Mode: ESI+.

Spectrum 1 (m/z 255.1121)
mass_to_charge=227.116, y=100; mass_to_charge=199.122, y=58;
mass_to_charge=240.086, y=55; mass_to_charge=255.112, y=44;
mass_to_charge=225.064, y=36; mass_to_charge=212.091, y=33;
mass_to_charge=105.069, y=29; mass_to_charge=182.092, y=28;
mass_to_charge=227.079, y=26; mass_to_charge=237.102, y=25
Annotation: Composition C15H15N2O2+; not identified further.

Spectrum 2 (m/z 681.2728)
mass_to_charge=681.270, y=100, annotation=C31H46NaO15+ precursor; mass_to_charge=361.072, y=64, annotation=C12H18NaO11+;
mass_to_charge=362.079, y=5; mass_to_charge=647.276, y=4;
mass_to_charge=659.308, y=4; mass_to_charge=576.779, y=4;
mass_to_charge=199.143, y=3; mass_to_charge=286.129, y=2;
mass_to_charge=515.256, y=2; mass_to_charge=664.154, y=2
Annotation: Tentative composition C31H46NaO15+. (p = 0.60).

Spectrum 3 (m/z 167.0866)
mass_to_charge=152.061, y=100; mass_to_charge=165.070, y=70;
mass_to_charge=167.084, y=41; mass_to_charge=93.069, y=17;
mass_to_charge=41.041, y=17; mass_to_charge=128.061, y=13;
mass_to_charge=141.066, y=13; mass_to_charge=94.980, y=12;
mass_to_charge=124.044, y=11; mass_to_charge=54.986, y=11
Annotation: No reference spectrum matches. Formula: undetermined. By mass alone: 93.069 C7H9+.

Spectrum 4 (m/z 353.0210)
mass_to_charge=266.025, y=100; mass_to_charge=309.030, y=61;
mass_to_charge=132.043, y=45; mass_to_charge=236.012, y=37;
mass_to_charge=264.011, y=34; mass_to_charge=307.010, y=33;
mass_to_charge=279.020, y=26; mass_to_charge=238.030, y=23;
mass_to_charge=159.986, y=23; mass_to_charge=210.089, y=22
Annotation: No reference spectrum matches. Formula: undetermined. Mass differences fit CO2 to 309.030, C2H2O3 to 279.020.

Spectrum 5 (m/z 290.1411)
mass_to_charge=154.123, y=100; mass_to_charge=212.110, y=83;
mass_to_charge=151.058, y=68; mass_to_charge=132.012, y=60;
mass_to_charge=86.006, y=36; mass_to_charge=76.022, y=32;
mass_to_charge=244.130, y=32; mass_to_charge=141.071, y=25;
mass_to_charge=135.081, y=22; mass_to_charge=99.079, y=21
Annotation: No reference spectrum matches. Formula candidates: C13H24NO4S+ 0.14. By mass alone: 154.123 C9H16NO+.

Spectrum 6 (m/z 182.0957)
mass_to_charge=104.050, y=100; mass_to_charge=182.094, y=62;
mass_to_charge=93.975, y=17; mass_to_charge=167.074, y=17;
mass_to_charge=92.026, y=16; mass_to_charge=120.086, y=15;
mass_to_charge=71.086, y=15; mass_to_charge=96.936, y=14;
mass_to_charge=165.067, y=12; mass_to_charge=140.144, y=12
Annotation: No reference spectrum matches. Formula: undetermined. By mass alone: 71.086 C5H11+.

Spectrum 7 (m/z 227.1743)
mass_to_charge=86.097, y=100, annotation=C5H12N+; mass_to_charge=114.091, y=27, annotation=C6H12NO+;
mass_to_charge=154.160, y=18; mass_to_charge=84.082, y=9;
mass_to_charge=44.049, y=8, annotation=C2H6N+; mass_to_charge=123.080, y=8, annotation=C8H11O+;
mass_to_charge=167.861, y=7; mass_to_charge=72.043, y=6;
mass_to_charge=121.101, y=6, annotation=C9H13+; mass_to_charge=182.152, y=6
Annotation: Tentative composition C12H23N2O2+. Class: Carboxylic acids and derivatives. (p = 0.86).
Possible structures (probability): Leucylleucine, CC(C)CC(N)C(=O)NC(CC(C)C)C(=O)O as [M+H-H2O]+ 24%; Cyclo(L-leucyl-leucyl), CC(C)CC1NC(=O)C(CC(C)C)NC1=O as [M+H]+ 5%; not listed 71%

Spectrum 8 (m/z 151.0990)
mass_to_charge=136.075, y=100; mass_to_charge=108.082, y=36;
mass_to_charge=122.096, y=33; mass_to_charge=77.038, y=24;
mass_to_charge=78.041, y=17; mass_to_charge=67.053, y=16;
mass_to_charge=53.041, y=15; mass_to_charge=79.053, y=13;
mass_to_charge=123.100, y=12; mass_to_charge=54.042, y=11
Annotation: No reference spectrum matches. Formula: undetermined. By mass alone: 136.075 C8H10NO+, 122.096 C8H12N+, 77.038 C6H5+. Often a marker: 136.075 (tyrosine immonium); isomers are possible.

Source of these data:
Organism or sample type: Homo sapiens
Instrument: 6545 Q-TOF LC/MS
Study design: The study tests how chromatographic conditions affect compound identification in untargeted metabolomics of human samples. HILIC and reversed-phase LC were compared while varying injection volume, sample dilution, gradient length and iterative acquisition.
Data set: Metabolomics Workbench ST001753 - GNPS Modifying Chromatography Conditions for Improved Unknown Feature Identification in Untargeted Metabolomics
Keywords: GNPS
